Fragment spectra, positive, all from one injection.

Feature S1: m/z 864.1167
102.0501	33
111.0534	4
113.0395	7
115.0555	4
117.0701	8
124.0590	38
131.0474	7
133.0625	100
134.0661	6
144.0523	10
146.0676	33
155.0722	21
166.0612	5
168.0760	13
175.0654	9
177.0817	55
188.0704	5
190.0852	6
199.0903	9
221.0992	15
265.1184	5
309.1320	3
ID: By mass alone: 117.0701 C9H9+, 113.0395 C9H5+. No formula scored well. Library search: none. tR 3.3 min.

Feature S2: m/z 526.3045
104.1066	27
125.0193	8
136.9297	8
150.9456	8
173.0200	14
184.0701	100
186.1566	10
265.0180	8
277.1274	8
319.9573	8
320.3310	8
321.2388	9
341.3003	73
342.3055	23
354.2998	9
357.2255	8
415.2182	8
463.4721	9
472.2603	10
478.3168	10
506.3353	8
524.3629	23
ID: By mass alone: 104.1066 C5H14NO+. Commonly read as 104.1066 (choline), though other structures fit. No formula scored well. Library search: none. tR 7.4 min.

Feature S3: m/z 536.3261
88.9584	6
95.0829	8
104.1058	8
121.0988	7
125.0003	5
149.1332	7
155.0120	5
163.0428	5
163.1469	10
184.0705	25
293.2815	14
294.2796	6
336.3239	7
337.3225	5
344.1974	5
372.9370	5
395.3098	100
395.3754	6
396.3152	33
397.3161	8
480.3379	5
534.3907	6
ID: Mass differences fit C2H8NO4P to 395.3098. By mass alone: 149.1332 C11H17+, 104.1058 C5H14NO+. No formula scored well. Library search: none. tR 7.4 min.

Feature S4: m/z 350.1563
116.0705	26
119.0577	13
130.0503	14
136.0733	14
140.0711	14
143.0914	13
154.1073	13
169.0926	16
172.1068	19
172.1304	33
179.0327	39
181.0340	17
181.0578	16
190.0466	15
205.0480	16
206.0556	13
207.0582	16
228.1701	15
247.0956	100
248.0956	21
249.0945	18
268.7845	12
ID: By mass alone: 140.0711 C7H10NO2+, 130.0503 C5H8NO3+, 116.0705 C5H10NO2+. No formula scored well. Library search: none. tR 2.4 min.

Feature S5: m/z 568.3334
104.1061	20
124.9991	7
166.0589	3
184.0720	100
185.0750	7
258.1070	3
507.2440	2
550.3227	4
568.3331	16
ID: Probably LPC 22:6, C30H50NO7P, as [M+H]+. Confidence 0.86. tR 5.7 min.
Assigned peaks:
  104.1061 C5H14NO+
  124.9991 C2H6O4P+
  568.3331 C30H51NO7P+ (precursor)

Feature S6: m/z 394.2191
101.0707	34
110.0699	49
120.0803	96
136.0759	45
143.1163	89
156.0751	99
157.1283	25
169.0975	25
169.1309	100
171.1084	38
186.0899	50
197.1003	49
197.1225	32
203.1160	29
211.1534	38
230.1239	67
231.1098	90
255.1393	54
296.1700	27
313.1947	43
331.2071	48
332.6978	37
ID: By mass alone: 120.0803 C8H10N+, 101.0707 C4H9N2O+. Commonly read as 120.0803 (phenylalanine immonium), though other structures fit. No formula scored well. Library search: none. tR 2.6 min.

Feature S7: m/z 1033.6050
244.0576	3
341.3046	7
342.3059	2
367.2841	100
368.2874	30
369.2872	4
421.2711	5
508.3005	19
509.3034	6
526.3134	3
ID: Best ion formula, uncertain: C48H95N2O17P2+. This ion alone may not settle the call. Confidence 0.82. tR 6.6 min.
Assigned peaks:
  341.3046 C21H41O3+
  367.2841 C22H39O4+

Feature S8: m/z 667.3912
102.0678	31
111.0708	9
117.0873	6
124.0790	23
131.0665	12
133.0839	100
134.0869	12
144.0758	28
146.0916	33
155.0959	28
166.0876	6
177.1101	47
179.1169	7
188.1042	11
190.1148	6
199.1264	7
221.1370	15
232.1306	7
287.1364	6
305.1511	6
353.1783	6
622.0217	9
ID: By mass alone: 146.0916 C5H12N3O2+, 144.0758 C5H10N3O2+. No formula scored well. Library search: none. tR 3.1 min.

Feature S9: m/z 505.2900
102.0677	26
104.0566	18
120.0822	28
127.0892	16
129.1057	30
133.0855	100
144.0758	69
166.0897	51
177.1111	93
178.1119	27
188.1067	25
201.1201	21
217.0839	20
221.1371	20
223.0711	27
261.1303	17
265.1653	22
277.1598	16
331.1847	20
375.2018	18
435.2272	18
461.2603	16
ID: By mass alone: 144.0758 C5H10N3O2+. No formula scored well. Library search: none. tR 2.8 min.

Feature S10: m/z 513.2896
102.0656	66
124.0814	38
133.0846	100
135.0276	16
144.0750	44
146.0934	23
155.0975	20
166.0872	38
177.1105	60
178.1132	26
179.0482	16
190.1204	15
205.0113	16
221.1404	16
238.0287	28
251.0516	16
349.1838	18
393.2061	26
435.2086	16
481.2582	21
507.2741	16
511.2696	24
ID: By mass alone: 166.0872 C9H12NO2+, 102.0656 C3H8N3O+. No formula scored well. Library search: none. tR 3.0 min.

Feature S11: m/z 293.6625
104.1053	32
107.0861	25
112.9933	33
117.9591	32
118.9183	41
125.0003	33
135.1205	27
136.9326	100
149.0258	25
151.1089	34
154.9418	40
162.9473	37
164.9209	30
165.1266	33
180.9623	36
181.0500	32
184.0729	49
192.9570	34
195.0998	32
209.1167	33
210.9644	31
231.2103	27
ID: No formula scored well. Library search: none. tR 6.5 min.

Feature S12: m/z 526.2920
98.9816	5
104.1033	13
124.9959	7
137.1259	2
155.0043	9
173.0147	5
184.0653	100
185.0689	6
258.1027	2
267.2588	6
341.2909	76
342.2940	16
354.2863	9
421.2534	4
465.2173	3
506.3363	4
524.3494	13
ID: Probably LPE 22:6, C27H44NO7P, as [M+H]+. This scan alone may not settle the call. Confidence 0.74. tR 6.8 min.

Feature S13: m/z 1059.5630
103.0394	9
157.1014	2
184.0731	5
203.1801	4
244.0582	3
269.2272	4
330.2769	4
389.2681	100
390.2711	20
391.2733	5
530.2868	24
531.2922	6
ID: Best ion formula, uncertain: C52H89N2O16P2+. tR 6.0 min.
Assigned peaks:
  103.0394 C4H7O3+
  203.1801 C15H23+

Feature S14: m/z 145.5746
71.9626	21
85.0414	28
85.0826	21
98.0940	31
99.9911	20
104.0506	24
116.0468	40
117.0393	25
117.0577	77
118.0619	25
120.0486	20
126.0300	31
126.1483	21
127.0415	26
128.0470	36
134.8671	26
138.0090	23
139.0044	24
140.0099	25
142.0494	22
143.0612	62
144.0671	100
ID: No formula scored well. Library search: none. tR 2.1 min.

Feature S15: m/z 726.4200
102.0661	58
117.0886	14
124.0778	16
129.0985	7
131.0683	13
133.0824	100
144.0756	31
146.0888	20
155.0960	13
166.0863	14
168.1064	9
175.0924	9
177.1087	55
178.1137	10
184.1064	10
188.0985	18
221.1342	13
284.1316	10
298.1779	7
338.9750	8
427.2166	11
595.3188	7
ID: By mass alone: 144.0756 C5H10N3O2+. No formula scored well. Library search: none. tR 3.1 min.

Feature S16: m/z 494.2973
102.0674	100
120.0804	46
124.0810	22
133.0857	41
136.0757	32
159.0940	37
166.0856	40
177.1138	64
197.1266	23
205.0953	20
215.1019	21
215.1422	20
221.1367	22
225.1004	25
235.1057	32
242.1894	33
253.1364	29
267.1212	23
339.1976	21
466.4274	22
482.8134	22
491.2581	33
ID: By mass alone: 120.0804 C8H10N+. Commonly read as 120.0804 (phenylalanine immonium), though other structures fit. No formula scored well. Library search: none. tR 2.8 min.

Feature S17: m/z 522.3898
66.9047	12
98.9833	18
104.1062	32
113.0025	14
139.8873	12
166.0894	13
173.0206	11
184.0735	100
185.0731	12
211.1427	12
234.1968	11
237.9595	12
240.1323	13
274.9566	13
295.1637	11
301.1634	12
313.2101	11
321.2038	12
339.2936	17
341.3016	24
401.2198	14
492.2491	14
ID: Best ion formula, uncertain: C27H57NO6P+. Confidence 0.79. tR 8.1 min.
Assigned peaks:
  98.9833 H4O4P+
  104.1062 C5H14NO+
  173.0206 C3H10O6P+
  339.2936 C24H37N+•

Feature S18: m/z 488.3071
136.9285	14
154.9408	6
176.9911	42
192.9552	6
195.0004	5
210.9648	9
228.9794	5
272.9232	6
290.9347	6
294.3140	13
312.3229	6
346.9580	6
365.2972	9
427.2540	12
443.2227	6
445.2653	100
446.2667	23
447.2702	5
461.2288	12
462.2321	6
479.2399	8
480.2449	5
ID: Composition C23H48NNaO6P+; not identified further. This scan alone may not settle the call. tR 7.0 min.

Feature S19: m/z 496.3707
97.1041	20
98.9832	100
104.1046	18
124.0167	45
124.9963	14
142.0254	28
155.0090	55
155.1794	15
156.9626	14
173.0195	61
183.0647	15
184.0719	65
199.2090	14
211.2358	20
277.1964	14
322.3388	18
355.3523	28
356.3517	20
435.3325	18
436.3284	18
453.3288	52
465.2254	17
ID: Mass differences fit C2H8NO4P to 355.3523. By mass alone: 155.1794 C11H23+. No formula scored well. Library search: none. tR 7.9 min.

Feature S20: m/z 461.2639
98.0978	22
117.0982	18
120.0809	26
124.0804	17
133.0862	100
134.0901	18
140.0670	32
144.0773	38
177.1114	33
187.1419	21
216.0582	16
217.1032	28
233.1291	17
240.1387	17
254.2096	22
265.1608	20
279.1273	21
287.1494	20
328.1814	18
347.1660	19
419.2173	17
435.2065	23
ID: Mass differences fit C3H6 to 419.2173. By mass alone: 120.0809 C8H10N+. Commonly read as 120.0809 (phenylalanine immonium), though other structures fit. No formula scored well. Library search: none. tR 2.8 min.

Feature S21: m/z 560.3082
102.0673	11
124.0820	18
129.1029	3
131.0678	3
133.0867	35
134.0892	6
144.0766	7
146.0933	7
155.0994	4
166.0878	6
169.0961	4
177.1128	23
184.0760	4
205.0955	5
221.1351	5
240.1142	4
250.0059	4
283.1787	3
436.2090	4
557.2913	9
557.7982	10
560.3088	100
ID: By mass alone: 133.0867 C6H13O3+, 129.1029 C6H13N2O+. Commonly read as 133.0867 (polyethylene glycol unit), though other structures fit. No formula scored well. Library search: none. tR 2.9 min.

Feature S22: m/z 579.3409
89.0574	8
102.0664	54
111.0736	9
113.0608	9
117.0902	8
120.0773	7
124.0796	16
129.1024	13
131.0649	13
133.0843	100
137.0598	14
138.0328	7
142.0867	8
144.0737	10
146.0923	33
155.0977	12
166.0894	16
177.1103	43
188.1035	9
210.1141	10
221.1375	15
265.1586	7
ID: By mass alone: 142.0867 C7H12NO2+, 113.0608 C6H9O2+. No formula scored well. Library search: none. tR 3.0 min.

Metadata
Source: Homo sapiens
Acquired on: maXis
Preparation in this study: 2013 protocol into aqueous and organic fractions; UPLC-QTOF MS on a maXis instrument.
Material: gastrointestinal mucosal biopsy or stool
Method: organic extract, maXis
Data set: Human dataset
Accession: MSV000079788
